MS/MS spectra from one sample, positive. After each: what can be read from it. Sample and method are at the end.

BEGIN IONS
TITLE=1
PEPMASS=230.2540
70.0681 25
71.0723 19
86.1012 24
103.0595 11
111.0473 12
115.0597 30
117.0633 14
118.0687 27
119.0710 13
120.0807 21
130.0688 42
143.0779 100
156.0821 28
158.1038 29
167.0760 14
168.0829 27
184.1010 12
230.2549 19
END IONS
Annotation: No annotation. Retention 0.7 min.

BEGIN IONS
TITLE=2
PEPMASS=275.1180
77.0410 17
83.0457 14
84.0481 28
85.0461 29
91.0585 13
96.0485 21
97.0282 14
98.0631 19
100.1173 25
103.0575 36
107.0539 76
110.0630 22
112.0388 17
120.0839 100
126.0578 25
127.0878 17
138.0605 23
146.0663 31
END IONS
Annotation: Fragments with one fitting formula: 127.0878 C6H11N2O+. Retention 0.8 min.

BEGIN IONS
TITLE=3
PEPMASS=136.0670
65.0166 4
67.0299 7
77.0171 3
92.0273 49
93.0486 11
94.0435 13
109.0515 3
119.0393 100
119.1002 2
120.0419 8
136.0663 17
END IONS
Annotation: Losses from the precursor: NH3 to 119.0393. Retention 0.7 min.

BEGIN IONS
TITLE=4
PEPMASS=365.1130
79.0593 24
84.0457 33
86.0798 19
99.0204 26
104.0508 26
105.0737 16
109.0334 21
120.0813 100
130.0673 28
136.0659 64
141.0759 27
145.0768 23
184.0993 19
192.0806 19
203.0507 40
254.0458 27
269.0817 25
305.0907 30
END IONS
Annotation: Losses from the precursor: C2H4O2 to 305.0907. Fragments with one fitting formula: 145.0768 C9H9N2+, 120.0813 C8H10N+, 104.0508 C7H6N+, 84.0457 C4H6NO+. Often a marker: 120.0813 (phenylalanine immonium), 84.0457 (glutamate or glutamine fragment); isomers are possible. Retention 0.7 min.

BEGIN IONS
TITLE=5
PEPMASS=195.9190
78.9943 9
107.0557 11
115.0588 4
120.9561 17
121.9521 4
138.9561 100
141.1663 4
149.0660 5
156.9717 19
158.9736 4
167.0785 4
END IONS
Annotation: Reads as inorganic or metal-containing ion. (p = 0.80). Retention 0.5 min.

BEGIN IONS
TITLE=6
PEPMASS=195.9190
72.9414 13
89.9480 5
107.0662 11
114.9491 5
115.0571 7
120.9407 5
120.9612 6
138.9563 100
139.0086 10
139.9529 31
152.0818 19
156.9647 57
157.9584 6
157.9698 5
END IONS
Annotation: Reads as inorganic or metal-containing ion. (p = 0.80). Retention 0.3 min.

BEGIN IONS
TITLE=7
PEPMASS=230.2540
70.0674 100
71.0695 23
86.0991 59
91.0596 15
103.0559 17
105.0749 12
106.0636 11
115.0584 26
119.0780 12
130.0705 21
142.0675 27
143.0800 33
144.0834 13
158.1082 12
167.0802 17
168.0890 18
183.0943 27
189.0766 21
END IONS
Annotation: No confident match or formula. Retention 0.7 min.

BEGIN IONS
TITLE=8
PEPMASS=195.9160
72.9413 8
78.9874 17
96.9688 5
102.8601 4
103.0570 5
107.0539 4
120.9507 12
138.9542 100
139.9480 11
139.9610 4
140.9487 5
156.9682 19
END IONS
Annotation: Reads as inorganic or metal-containing ion. (p = 0.80). Retention 0.3 min.

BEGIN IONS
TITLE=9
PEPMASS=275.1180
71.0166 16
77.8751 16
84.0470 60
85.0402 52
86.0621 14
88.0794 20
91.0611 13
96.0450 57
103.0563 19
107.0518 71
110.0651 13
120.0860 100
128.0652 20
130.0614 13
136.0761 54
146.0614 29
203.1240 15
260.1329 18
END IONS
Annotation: Fragments with one fitting formula: 96.0450 C5H6NO+, 85.0402 C3H5N2O+. Retention 0.8 min.

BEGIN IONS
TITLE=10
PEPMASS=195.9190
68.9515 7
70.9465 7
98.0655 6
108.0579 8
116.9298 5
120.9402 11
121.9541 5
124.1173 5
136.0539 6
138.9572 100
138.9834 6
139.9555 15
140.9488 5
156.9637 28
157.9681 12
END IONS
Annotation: Reads as inorganic or metal-containing ion. (p = 0.80). Retention 0.4 min.

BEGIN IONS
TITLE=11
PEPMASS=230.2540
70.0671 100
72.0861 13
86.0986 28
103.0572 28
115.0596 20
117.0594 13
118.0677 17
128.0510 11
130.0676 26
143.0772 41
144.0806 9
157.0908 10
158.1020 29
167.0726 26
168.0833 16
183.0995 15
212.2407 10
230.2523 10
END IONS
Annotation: No confident match or formula. Retention 0.7 min.

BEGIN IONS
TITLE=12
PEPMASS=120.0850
77.0416 100 C3H9S+ (loss of C2H5N)
78.0476 9
80.0534 3
91.0579 32 C4H11S+ (loss of CH3N)
92.0606 5
93.0618 2
102.0502 11
103.0577 40 C5H11S+ (loss of NH3)
104.0559 4
106.0708 4
107.0668 2
118.0685 3
120.0830 4
END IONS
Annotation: Best ion formula, uncertain: C5H14NS+. This spectrum alone may not be enough to confirm it. (p = 0.80). Retention 0.7 min.

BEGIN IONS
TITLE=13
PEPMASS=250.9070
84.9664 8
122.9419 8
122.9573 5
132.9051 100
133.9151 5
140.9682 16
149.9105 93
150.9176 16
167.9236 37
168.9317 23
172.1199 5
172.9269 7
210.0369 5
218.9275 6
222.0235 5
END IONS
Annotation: Reads as inorganic or metal-containing ion. (p = 0.80). Retention 0.4 min.

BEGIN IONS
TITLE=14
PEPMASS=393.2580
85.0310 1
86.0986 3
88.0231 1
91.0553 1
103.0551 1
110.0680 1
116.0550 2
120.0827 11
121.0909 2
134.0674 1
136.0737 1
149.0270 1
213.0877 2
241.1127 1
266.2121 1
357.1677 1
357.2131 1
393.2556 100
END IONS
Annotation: Fragments with one fitting formula: 103.0551 C8H7+, 91.0553 C7H7+. Retention 0.7 min.

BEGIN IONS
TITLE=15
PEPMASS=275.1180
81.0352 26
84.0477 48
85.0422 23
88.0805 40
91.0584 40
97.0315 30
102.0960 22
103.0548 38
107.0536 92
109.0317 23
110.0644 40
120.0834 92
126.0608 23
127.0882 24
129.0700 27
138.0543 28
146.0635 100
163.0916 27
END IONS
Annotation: Fragments with one fitting formula: 127.0882 C6H11N2O+, 103.0548 C8H7+. Retention 0.8 min.

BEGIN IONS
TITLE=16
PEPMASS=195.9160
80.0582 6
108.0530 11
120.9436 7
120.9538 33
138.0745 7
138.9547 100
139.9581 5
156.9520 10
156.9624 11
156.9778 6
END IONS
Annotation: Reads as inorganic or metal-containing ion. (p = 0.80). Retention 0.2 min.

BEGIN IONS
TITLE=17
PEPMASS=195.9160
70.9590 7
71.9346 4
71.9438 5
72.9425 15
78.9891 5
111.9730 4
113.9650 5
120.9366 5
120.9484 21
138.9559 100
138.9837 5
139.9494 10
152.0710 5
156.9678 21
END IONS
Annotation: Reads as inorganic or metal-containing ion. (p = 0.80). Retention 0.2 min.

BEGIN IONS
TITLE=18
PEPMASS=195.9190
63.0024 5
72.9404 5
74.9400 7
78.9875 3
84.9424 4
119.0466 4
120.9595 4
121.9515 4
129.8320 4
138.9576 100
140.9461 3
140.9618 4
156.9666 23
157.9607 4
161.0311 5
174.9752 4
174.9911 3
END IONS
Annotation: Reads as inorganic or metal-containing ion. (p = 0.80). Retention 0.5 min.

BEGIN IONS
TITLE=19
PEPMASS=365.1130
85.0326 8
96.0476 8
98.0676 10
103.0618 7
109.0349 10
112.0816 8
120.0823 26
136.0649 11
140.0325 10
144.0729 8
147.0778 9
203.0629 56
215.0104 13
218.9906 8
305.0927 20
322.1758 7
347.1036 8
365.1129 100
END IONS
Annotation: Fragments with one fitting formula: 147.0778 C5H11N2O3+, 120.0823 C8H10N+. Often a marker: 120.0823 (phenylalanine immonium); isomers are possible. Retention 0.7 min.

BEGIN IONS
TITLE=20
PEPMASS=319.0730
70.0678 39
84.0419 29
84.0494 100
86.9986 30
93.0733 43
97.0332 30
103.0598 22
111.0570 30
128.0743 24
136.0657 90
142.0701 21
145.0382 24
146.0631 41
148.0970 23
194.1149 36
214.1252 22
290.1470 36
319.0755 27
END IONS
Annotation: Unassigned. Retention 0.7 min.

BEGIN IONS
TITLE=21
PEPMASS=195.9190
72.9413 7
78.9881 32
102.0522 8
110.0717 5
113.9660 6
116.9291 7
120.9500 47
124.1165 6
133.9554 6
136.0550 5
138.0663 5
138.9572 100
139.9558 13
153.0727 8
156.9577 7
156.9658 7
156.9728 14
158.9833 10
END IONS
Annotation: Reads as inorganic or metal-containing ion. (p = 0.80). Retention 0.3 min.

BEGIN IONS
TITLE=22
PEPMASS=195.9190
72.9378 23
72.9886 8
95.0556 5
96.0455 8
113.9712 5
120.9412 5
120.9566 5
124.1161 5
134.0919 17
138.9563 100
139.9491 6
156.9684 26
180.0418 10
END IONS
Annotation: Reads as inorganic or metal-containing ion. (p = 0.80). Retention 0.6 min.

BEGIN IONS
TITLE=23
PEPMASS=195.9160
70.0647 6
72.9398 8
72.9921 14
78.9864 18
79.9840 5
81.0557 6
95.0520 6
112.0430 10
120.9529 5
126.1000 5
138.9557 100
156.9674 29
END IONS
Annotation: Reads as inorganic or metal-containing ion. (p = 0.80). Retention 0.4 min.

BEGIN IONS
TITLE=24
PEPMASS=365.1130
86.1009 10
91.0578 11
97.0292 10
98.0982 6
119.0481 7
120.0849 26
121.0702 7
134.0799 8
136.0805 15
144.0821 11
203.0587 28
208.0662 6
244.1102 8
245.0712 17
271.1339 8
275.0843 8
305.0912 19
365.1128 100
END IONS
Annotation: Losses from the precursor: C2H4O2 to 305.0912, C6H10O5 to 203.0587. Fragments with one fitting formula: 144.0821 C10H10N+, 97.0292 C5H5O2+. Tentative formulas, best first: C16H21N4O2S2+, score 0.11. Retention 0.7 min.

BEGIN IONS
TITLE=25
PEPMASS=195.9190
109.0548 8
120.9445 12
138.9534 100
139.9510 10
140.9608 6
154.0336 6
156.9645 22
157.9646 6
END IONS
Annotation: Reads as inorganic or metal-containing ion. (p = 0.80). Retention 0.3 min.

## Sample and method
Organism: Bacillus velezensis and Rhizoctonia solani
Mass spectrometer: Xevo G2 Q-Tof
Preparation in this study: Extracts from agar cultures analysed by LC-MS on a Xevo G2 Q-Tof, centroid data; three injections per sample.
Run details: treatment: co-culture with R. solani; setting: interaction zone
Title: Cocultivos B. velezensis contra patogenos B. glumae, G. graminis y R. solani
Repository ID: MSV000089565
